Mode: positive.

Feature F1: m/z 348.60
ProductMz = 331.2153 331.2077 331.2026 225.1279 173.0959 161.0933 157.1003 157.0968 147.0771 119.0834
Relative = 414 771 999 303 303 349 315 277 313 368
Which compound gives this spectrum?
No formula scored well. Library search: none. tR 17.4 min.

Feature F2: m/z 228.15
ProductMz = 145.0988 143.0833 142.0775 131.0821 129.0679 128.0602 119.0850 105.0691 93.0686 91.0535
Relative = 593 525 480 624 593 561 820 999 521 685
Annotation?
No formula scored well. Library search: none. tR 17.4 min.

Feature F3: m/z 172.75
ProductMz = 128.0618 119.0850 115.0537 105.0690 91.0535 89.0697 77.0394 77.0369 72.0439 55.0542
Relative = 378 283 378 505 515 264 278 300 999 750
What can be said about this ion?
No formula scored well. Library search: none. tR 17.9 min.

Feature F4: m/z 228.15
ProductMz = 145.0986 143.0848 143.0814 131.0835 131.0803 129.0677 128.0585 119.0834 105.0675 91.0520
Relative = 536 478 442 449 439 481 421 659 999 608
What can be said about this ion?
No formula scored well. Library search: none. tR 18.5 min.

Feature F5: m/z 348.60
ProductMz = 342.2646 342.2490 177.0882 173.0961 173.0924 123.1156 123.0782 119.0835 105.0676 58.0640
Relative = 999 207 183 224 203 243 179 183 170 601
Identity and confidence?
No formula scored well. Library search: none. tR 17.9 min.

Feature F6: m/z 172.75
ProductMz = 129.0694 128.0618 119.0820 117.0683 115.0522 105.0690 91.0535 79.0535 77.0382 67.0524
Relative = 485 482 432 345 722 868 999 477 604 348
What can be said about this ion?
No formula scored well. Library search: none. tR 16.6 min.

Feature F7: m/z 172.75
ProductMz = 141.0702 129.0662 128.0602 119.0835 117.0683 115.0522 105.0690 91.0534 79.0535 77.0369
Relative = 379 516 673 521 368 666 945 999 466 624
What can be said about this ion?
No formula scored well. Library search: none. tR 17.2 min.

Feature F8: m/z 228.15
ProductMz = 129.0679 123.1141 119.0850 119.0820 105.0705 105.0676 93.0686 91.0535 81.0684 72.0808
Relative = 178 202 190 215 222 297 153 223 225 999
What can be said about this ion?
Fragments with one fitting formula: 72.0808 C4H10N+. No formula scored well. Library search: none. tR 16.7 min.

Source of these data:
Organism listed for the study: Water
Study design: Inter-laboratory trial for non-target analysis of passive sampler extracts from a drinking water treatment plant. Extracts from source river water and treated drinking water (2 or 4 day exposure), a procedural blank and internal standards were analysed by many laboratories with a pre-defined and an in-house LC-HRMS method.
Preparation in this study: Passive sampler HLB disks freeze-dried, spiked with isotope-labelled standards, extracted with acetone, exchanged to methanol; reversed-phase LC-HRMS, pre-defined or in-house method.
Method: in-house method, reversed-phase LC-HRMS
Material: drinking water passive sampler extract
